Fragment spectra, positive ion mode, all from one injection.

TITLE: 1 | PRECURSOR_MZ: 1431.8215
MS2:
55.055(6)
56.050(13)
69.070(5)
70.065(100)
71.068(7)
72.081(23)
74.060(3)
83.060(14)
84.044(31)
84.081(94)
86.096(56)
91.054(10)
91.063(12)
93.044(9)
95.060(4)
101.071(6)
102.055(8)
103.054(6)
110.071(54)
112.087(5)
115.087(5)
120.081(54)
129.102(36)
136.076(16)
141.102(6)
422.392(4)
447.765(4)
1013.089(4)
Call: Fragments with one fitting formula: 141.102 C7H13N2O+, 136.076 C8H10NO+, 110.071 C5H8N3+, 103.054 C8H7+, 102.055 C4H8NO2+, 101.071 C4H9N2O+, 93.044 C5H5N2+, 91.054 C7H7+, 86.096 C5H12N+, 84.081 C5H10N+, 84.044 C4H6NO+, 83.060 C4H7N2+, 72.081 C4H10N+, 70.065 C4H8N+, 56.050 C3H6N+, 55.055 C4H7+. Often a marker: 136.076 (tyrosine immonium), 110.071 (histidine immonium), 86.096 (leucine or isoleucine immonium); isomers are possible. RT 4.9 min.

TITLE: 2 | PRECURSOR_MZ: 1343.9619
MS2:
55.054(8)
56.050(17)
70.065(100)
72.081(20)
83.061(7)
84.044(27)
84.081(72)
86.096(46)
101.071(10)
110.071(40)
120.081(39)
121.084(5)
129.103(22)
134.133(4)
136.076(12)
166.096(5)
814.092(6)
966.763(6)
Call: Fragments with one fitting formula: 136.076 C8H10NO+, 110.071 C5H8N3+, 101.071 C4H9N2O+, 86.096 C5H12N+, 84.081 C5H10N+, 84.044 C4H6NO+, 83.061 C4H7N2+, 72.081 C4H10N+, 70.065 C4H8N+, 56.050 C3H6N+, 55.054 C4H7+. Often a marker: 110.071 (histidine immonium), 86.096 (leucine or isoleucine immonium), 84.081 (lysine or pipecolate immonium); isomers are possible. RT 4.9 min.

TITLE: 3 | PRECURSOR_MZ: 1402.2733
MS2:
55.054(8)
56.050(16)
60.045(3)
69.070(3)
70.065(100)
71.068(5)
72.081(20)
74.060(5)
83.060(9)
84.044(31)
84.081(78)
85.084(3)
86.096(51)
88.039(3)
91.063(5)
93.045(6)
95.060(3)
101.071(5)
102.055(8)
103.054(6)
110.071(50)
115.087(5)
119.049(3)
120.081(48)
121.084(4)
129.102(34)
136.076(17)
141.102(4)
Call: Fragments with one fitting formula: 136.076 C8H10NO+, 115.087 C5H11N2O+, 110.071 C5H8N3+, 103.054 C8H7+, 102.055 C4H8NO2+, 101.071 C4H9N2O+, 93.045 C5H5N2+, 86.096 C5H12N+, 84.081 C5H10N+, 84.044 C4H6NO+, 83.060 C4H7N2+, 74.060 C3H8NO+, 72.081 C4H10N+, 70.065 C4H8N+, 56.050 C3H6N+, 55.054 C4H7+. Often a marker: 136.076 (tyrosine immonium), 110.071 (histidine immonium), 86.096 (leucine or isoleucine immonium); isomers are possible. RT 4.9 min.

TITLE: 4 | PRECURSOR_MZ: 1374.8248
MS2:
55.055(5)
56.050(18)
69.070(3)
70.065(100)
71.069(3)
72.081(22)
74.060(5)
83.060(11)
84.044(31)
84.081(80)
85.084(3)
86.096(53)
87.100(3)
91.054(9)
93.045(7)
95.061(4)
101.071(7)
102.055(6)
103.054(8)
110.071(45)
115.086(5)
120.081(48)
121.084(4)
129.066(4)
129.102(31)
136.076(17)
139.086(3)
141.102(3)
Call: Fragments with one fitting formula: 136.076 C8H10NO+, 110.071 C5H8N3+, 103.054 C8H7+, 102.055 C4H8NO2+, 101.071 C4H9N2O+, 93.045 C5H5N2+, 91.054 C7H7+, 86.096 C5H12N+, 84.081 C5H10N+, 84.044 C4H6NO+, 83.060 C4H7N2+, 74.060 C3H8NO+, 72.081 C4H10N+, 70.065 C4H8N+, 56.050 C3H6N+, 55.055 C4H7+. Often a marker: 136.076 (tyrosine immonium), 110.071 (histidine immonium), 86.096 (leucine or isoleucine immonium); isomers are possible. RT 4.9 min.

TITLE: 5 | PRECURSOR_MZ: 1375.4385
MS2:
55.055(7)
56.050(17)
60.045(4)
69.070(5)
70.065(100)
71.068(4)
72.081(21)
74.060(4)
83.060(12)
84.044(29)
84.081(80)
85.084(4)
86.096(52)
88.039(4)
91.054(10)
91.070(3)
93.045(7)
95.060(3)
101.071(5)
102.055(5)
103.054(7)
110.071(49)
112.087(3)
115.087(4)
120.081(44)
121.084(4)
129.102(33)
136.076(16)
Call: Fragments with one fitting formula: 136.076 C8H10NO+, 110.071 C5H8N3+, 103.054 C8H7+, 101.071 C4H9N2O+, 93.045 C5H5N2+, 91.054 C7H7+, 86.096 C5H12N+, 84.081 C5H10N+, 84.044 C4H6NO+, 83.060 C4H7N2+, 72.081 C4H10N+, 70.065 C4H8N+, 69.070 C5H9+, 56.050 C3H6N+, 55.055 C4H7+. Often a marker: 136.076 (tyrosine immonium), 110.071 (histidine immonium), 86.096 (leucine or isoleucine immonium); isomers are possible. RT 4.9 min.

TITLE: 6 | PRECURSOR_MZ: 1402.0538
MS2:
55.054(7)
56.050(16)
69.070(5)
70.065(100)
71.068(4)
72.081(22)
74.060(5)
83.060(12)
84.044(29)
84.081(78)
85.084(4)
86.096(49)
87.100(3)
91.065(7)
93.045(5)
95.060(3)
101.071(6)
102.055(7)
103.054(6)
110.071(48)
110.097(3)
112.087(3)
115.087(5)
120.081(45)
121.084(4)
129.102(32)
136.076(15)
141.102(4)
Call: Fragments with one fitting formula: 136.076 C8H10NO+, 110.071 C5H8N3+, 103.054 C8H7+, 102.055 C4H8NO2+, 101.071 C4H9N2O+, 93.045 C5H5N2+, 86.096 C5H12N+, 84.081 C5H10N+, 84.044 C4H6NO+, 83.060 C4H7N2+, 74.060 C3H8NO+, 72.081 C4H10N+, 70.065 C4H8N+, 56.050 C3H6N+, 55.054 C4H7+. Often a marker: 136.076 (tyrosine immonium), 110.071 (histidine immonium), 86.096 (leucine or isoleucine immonium); isomers are possible. RT 4.9 min.

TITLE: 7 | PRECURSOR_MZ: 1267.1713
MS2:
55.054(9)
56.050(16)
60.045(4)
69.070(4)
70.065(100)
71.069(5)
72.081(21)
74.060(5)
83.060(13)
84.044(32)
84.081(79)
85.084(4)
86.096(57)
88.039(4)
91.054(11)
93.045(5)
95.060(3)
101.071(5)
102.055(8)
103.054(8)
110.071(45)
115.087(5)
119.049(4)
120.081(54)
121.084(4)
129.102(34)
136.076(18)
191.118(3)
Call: Fragments with one fitting formula: 136.076 C8H10NO+, 110.071 C5H8N3+, 103.054 C8H7+, 102.055 C4H8NO2+, 101.071 C4H9N2O+, 91.054 C7H7+, 86.096 C5H12N+, 84.081 C5H10N+, 84.044 C4H6NO+, 83.060 C4H7N2+, 74.060 C3H8NO+, 72.081 C4H10N+, 70.065 C4H8N+, 56.050 C3H6N+, 55.054 C4H7+. Often a marker: 136.076 (tyrosine immonium), 110.071 (histidine immonium), 86.096 (leucine or isoleucine immonium); isomers are possible. RT 4.9 min.

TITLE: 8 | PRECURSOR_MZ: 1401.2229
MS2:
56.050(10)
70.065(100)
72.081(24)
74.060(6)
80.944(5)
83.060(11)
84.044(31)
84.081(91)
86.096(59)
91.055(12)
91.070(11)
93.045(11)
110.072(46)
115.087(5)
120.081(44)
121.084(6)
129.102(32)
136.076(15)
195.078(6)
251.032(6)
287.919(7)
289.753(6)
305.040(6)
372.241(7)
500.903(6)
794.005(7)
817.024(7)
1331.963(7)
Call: Fragments with one fitting formula: 136.076 C8H10NO+, 115.087 C5H11N2O+, 110.072 C5H8N3+, 93.045 C5H5N2+, 91.055 C7H7+, 86.096 C5H12N+, 84.081 C5H10N+, 84.044 C4H6NO+, 83.060 C4H7N2+, 74.060 C3H8NO+, 72.081 C4H10N+, 70.065 C4H8N+, 56.050 C3H6N+. Often a marker: 136.076 (tyrosine immonium), 110.072 (histidine immonium), 86.096 (leucine or isoleucine immonium); isomers are possible. RT 4.9 min.

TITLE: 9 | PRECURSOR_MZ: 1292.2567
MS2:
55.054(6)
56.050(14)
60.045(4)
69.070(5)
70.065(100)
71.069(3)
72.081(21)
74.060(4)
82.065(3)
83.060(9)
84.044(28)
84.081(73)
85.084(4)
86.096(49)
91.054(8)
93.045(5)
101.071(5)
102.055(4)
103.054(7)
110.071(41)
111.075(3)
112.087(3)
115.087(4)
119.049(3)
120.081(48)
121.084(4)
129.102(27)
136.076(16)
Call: Fragments with one fitting formula: 136.076 C8H10NO+, 110.071 C5H8N3+, 103.054 C8H7+, 101.071 C4H9N2O+, 93.045 C5H5N2+, 91.054 C7H7+, 86.096 C5H12N+, 84.081 C5H10N+, 84.044 C4H6NO+, 83.060 C4H7N2+, 72.081 C4H10N+, 70.065 C4H8N+, 69.070 C5H9+, 56.050 C3H6N+, 55.054 C4H7+. Often a marker: 136.076 (tyrosine immonium), 110.071 (histidine immonium), 86.096 (leucine or isoleucine immonium); isomers are possible. RT 4.9 min.

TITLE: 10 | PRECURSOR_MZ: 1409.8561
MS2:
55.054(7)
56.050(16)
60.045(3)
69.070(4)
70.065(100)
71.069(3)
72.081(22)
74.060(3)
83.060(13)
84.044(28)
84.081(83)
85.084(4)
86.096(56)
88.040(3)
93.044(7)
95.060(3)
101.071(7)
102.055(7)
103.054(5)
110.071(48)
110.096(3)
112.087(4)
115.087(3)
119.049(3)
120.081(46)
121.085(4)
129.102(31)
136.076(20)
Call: Fragments with one fitting formula: 136.076 C8H10NO+, 110.071 C5H8N3+, 102.055 C4H8NO2+, 101.071 C4H9N2O+, 93.044 C5H5N2+, 86.096 C5H12N+, 84.081 C5H10N+, 84.044 C4H6NO+, 83.060 C4H7N2+, 72.081 C4H10N+, 70.065 C4H8N+, 56.050 C3H6N+, 55.054 C4H7+. Often a marker: 136.076 (tyrosine immonium), 110.071 (histidine immonium), 86.096 (leucine or isoleucine immonium); isomers are possible. RT 4.9 min.

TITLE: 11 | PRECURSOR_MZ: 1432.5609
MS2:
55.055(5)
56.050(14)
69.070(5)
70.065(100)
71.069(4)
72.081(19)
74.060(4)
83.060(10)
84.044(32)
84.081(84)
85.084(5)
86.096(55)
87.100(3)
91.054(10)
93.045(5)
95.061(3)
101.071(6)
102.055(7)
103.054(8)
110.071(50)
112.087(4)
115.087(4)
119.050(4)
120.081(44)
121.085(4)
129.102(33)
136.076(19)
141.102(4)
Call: Fragments with one fitting formula: 136.076 C8H10NO+, 110.071 C5H8N3+, 103.054 C8H7+, 102.055 C4H8NO2+, 101.071 C4H9N2O+, 91.054 C7H7+, 86.096 C5H12N+, 84.081 C5H10N+, 84.044 C4H6NO+, 83.060 C4H7N2+, 72.081 C4H10N+, 70.065 C4H8N+, 56.050 C3H6N+, 55.055 C4H7+. Often a marker: 136.076 (tyrosine immonium), 110.071 (histidine immonium), 86.096 (leucine or isoleucine immonium); isomers are possible. RT 4.9 min.

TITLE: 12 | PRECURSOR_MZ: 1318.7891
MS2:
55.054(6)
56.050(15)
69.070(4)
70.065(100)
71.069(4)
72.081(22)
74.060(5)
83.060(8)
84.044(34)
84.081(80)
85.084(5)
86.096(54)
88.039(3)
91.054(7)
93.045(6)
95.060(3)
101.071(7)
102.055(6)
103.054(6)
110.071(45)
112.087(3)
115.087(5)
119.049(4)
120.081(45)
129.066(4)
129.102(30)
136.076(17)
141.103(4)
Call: Fragments with one fitting formula: 136.076 C8H10NO+, 115.087 C5H11N2O+, 110.071 C5H8N3+, 103.054 C8H7+, 102.055 C4H8NO2+, 101.071 C4H9N2O+, 93.045 C5H5N2+, 91.054 C7H7+, 86.096 C5H12N+, 84.081 C5H10N+, 84.044 C4H6NO+, 83.060 C4H7N2+, 72.081 C4H10N+, 70.065 C4H8N+, 56.050 C3H6N+, 55.054 C4H7+. Often a marker: 136.076 (tyrosine immonium), 110.071 (histidine immonium), 86.096 (leucine or isoleucine immonium); isomers are possible. RT 4.9 min.

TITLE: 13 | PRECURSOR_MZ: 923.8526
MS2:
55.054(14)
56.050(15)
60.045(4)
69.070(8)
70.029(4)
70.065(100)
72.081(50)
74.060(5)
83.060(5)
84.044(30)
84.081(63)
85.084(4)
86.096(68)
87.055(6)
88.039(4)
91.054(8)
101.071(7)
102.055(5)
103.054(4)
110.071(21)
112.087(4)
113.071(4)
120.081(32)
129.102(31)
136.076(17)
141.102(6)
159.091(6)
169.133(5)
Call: Fragments with one fitting formula: 159.091 C10H11N2+, 141.102 C7H13N2O+, 136.076 C8H10NO+, 110.071 C5H8N3+, 102.055 C4H8NO2+, 101.071 C4H9N2O+, 91.054 C7H7+, 87.055 C3H7N2O+, 86.096 C5H12N+, 84.081 C5H10N+, 84.044 C4H6NO+, 74.060 C3H8NO+, 72.081 C4H10N+, 70.065 C4H8N+, 69.070 C5H9+, 56.050 C3H6N+, 55.054 C4H7+. Often a marker: 136.076 (tyrosine immonium), 110.071 (histidine immonium), 86.096 (leucine or isoleucine immonium); isomers are possible. RT 4.9 min.

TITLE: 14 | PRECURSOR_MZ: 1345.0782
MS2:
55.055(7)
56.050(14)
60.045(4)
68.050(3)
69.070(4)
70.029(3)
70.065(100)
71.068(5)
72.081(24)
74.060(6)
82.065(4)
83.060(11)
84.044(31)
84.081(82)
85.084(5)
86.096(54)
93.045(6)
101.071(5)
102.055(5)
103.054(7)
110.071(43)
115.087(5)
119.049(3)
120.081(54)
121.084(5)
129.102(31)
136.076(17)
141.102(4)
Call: Fragments with one fitting formula: 136.076 C8H10NO+, 115.087 C5H11N2O+, 110.071 C5H8N3+, 103.054 C8H7+, 102.055 C4H8NO2+, 101.071 C4H9N2O+, 93.045 C5H5N2+, 86.096 C5H12N+, 84.081 C5H10N+, 84.044 C4H6NO+, 83.060 C4H7N2+, 74.060 C3H8NO+, 72.081 C4H10N+, 70.065 C4H8N+, 56.050 C3H6N+, 55.055 C4H7+. Often a marker: 136.076 (tyrosine immonium), 110.071 (histidine immonium), 86.096 (leucine or isoleucine immonium); isomers are possible. RT 4.9 min.

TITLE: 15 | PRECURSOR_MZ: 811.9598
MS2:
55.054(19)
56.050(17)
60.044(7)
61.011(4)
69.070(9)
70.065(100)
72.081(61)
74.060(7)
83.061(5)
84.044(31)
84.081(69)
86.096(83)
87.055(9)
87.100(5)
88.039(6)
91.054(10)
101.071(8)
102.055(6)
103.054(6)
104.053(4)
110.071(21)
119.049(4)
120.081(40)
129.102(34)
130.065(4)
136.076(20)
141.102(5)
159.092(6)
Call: Fragments with one fitting formula: 159.092 C10H11N2+, 141.102 C7H13N2O+, 136.076 C8H10NO+, 110.071 C5H8N3+, 103.054 C8H7+, 102.055 C4H8NO2+, 101.071 C4H9N2O+, 91.054 C7H7+, 88.039 C3H6NO2+, 87.055 C3H7N2O+, 86.096 C5H12N+, 84.081 C5H10N+, 84.044 C4H6NO+, 74.060 C3H8NO+, 72.081 C4H10N+, 70.065 C4H8N+, 69.070 C5H9+, 60.044 C2H6NO+, 56.050 C3H6N+, 55.054 C4H7+. Often a marker: 136.076 (tyrosine immonium), 110.071 (histidine immonium), 86.096 (leucine or isoleucine immonium); isomers are possible. RT 4.9 min.

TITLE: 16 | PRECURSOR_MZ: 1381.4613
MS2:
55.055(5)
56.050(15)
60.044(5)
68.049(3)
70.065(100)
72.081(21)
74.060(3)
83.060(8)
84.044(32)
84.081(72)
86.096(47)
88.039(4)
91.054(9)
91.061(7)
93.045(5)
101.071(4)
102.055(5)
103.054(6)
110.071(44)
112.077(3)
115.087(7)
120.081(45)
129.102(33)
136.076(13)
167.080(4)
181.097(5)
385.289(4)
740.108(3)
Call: Fragments with one fitting formula: 136.076 C8H10NO+, 115.087 C5H11N2O+, 110.071 C5H8N3+, 103.054 C8H7+, 91.054 C7H7+, 86.096 C5H12N+, 84.081 C5H10N+, 84.044 C4H6NO+, 83.060 C4H7N2+, 72.081 C4H10N+, 70.065 C4H8N+, 60.044 C2H6NO+, 56.050 C3H6N+. Often a marker: 110.071 (histidine immonium), 86.096 (leucine or isoleucine immonium), 84.081 (lysine or pipecolate immonium); isomers are possible. RT 4.9 min.

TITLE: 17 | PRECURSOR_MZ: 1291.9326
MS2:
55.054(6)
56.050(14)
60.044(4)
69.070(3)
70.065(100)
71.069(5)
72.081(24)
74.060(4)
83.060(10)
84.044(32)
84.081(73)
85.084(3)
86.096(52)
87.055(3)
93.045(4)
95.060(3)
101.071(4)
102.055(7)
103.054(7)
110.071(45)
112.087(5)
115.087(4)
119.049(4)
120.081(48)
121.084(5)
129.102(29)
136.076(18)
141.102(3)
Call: Fragments with one fitting formula: 136.076 C8H10NO+, 110.071 C5H8N3+, 103.054 C8H7+, 102.055 C4H8NO2+, 86.096 C5H12N+, 84.081 C5H10N+, 84.044 C4H6NO+, 83.060 C4H7N2+, 72.081 C4H10N+, 70.065 C4H8N+, 56.050 C3H6N+, 55.054 C4H7+. Often a marker: 136.076 (tyrosine immonium), 110.071 (histidine immonium), 86.096 (leucine or isoleucine immonium); isomers are possible. RT 4.9 min.

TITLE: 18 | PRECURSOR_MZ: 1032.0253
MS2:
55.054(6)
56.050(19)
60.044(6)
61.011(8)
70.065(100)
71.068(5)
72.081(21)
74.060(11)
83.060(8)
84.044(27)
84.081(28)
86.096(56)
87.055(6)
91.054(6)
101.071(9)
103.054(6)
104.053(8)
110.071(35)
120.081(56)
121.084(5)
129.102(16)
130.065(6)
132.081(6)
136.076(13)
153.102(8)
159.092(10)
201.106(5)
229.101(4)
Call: Fragments with one fitting formula: 159.092 C10H11N2+, 153.102 C8H13N2O+, 136.076 C8H10NO+, 132.081 C9H10N+, 130.065 C9H8N+, 110.071 C5H8N3+, 103.054 C8H7+, 101.071 C4H9N2O+, 91.054 C7H7+, 87.055 C3H7N2O+, 86.096 C5H12N+, 84.081 C5H10N+, 84.044 C4H6NO+, 83.060 C4H7N2+, 74.060 C3H8NO+, 72.081 C4H10N+, 70.065 C4H8N+, 60.044 C2H6NO+, 56.050 C3H6N+, 55.054 C4H7+. Often a marker: 110.071 (histidine immonium), 86.096 (leucine or isoleucine immonium), 84.081 (lysine or pipecolate immonium); isomers are possible. RT 4.9 min.

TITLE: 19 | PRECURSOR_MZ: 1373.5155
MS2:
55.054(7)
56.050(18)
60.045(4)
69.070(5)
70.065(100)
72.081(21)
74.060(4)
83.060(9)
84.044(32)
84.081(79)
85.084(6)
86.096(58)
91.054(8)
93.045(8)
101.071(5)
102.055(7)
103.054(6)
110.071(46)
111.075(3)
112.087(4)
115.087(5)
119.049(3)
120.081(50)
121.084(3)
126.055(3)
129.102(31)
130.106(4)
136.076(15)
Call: Fragments with one fitting formula: 136.076 C8H10NO+, 115.087 C5H11N2O+, 110.071 C5H8N3+, 103.054 C8H7+, 102.055 C4H8NO2+, 93.045 C5H5N2+, 91.054 C7H7+, 86.096 C5H12N+, 84.081 C5H10N+, 84.044 C4H6NO+, 83.060 C4H7N2+, 72.081 C4H10N+, 70.065 C4H8N+, 56.050 C3H6N+, 55.054 C4H7+. Often a marker: 136.076 (tyrosine immonium), 110.071 (histidine immonium), 86.096 (leucine or isoleucine immonium); isomers are possible. RT 4.9 min.

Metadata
Organism or sample type: Mus musculus
Acquired on: Q Exactive
Run details: extract: 70% methanol; material: liver
Data set: BAAT knockout mouse metabolome
